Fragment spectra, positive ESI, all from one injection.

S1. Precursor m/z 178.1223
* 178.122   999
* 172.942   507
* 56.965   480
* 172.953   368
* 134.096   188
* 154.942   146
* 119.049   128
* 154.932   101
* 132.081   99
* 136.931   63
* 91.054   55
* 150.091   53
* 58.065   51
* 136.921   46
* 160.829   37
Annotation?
Tentative composition C11H16NO+. Some main peaks are unassigned, so the spectrum may be mixed. Eluted at 0.7 min.

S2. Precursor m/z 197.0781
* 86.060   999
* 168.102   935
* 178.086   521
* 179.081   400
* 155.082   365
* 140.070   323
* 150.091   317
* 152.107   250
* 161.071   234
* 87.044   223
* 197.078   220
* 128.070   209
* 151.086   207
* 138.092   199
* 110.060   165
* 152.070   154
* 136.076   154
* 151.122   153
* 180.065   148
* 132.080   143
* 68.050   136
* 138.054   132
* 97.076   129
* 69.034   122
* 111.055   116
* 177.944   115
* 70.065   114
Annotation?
Low-mass fragments fit 155.082 C7H11N2O2+, 152.070 C8H10NO2+, 151.086 C8H11N2O+, 140.070 C7H10NO2+, 132.080 C9H10N+, 128.070 C6H10NO2+, 87.044 C4H7O2+, 86.060 C4H8NO+, 69.034 C4H5O+, 68.050 C4H6N+. Eluted at 0.7 min.

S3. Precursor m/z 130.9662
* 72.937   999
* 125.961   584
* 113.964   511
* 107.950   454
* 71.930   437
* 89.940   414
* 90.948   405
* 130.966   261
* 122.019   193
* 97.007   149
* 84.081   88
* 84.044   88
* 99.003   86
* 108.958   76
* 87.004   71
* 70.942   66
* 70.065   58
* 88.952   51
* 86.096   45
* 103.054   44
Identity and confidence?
Likely inorganic or metal-containing ion. Eluted at 0.7 min.

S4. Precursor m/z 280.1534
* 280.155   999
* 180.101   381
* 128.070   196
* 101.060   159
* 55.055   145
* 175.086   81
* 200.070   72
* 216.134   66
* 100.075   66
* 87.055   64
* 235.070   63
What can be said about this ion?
Tentative composition C15H22NO4+. Eluted at 0.8 min.
Peaks: 55.055 = C4H7+; 100.075 = C5H10NO+; 101.060 = C5H9O2+; 128.070 = C6H10NO2+; 180.101 = C10H14NO2+; 200.070 = C12H10NO2+; 280.155 = C15H22NO4+ (precursor)

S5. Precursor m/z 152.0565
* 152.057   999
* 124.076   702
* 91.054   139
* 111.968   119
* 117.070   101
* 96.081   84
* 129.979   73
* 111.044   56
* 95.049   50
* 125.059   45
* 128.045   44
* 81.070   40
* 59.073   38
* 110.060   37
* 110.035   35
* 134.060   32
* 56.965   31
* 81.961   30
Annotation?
The ion is C5H6N5O+. Eluted at 0.8 min.

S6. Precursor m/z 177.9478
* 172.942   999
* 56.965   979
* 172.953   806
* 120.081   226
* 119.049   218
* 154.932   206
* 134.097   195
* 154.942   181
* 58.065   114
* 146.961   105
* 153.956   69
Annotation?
Likely inorganic or metal-containing ion. Eluted at 0.8 min.

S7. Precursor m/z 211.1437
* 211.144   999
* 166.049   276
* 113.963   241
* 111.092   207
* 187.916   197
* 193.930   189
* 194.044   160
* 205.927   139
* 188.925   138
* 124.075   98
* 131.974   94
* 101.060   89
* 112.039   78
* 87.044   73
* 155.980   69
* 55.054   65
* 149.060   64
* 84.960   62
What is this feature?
Tentative composition C11H19N2O2+. This ion alone may not settle the call. Some main peaks are unassigned, so the spectrum may be mixed. Eluted at 0.8 min.

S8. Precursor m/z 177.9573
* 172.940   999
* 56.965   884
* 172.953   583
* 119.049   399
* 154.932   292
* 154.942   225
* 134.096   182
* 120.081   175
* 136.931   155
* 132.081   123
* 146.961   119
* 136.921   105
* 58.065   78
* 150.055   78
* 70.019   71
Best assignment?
Likely inorganic or metal-containing ion. Eluted at 0.8 min.

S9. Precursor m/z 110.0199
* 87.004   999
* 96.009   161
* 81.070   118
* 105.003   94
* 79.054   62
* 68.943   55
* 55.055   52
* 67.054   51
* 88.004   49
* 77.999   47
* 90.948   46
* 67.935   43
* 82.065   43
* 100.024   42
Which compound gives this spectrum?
Probably not a sample metabolite as such: magnesium adduct ion, MgC2H4N3O+. Eluted at 0.8 min.

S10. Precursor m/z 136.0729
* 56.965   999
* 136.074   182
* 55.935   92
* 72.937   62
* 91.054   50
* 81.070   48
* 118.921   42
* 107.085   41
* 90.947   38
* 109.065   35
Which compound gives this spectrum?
Likely inorganic or metal-containing ion. Eluted at 0.9 min.

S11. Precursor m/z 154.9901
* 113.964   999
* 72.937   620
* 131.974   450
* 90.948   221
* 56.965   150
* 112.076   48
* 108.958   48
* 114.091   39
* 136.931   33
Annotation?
Likely inorganic or metal-containing ion. Eluted at 0.9 min.

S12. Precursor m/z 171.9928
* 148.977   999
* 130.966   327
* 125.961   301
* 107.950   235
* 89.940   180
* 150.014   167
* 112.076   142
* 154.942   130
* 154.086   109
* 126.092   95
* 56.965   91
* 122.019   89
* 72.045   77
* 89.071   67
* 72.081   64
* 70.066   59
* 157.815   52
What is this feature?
Likely inorganic or metal-containing ion. Eluted at 0.9 min.

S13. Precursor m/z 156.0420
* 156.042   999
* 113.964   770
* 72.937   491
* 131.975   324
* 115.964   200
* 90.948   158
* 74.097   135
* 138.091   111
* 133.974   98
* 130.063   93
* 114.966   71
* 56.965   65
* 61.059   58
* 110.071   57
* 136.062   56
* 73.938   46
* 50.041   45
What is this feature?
Tentative composition C8H7NNaO+. This ion alone may not settle the call. Some main peaks are unassigned, so the spectrum may be mixed. Eluted at 1.0 min.

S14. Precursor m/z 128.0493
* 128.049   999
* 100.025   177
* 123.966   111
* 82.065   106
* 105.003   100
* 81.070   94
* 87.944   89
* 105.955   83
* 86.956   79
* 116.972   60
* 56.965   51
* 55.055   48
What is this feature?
Tentative composition C9H6N+. This ion alone may not settle the call. Eluted at 1.1 min.

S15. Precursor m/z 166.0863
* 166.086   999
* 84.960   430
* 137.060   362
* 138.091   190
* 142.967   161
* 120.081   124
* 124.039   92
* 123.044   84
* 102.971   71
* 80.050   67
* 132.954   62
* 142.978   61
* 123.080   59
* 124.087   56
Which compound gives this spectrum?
The ion is C9H12NO2+. Eluted at 1.1 min.
Peaks: 80.050 = C5H6N+; 120.081 = C8H10N+; 123.044 = C7H7O2+; 123.080 = C8H11O+; 124.039 = C6H6NO2+; 137.060 = C8H9O2+; 138.091 = C8H12NO+; 166.086 = C9H12NO2+ (precursor)
Ranked candidates for C9H11NO2 [M+H]+: 23% Norsalsolinol, Oc1cc2c(cc1O)CNCC2; 5% 5-propan-2-ylpyridine-2-carboxylic acid, CC(C)c1ccc(C(=O)O)nc1; 72% other

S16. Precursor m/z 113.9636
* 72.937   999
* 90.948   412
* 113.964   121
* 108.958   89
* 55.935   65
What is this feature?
Probably not a sample metabolite as such: iron adduct ion, FeC2H4NO+. Eluted at 1.1 min.

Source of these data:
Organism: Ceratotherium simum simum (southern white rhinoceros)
Mass spectrometer: Q Exactive
Study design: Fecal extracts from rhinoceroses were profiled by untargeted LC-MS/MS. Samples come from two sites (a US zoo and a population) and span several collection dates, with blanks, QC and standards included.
Setting: zoo
Method: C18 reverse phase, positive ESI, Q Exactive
Extract: methanol-water (1:1)
Sex: female
Health: healthy
Latitude and longitude as deposited: 32.88 N, 117.23 W
Material: feces
Dataset: SD Zoo - Rhino fecal samples 2019
MassIVE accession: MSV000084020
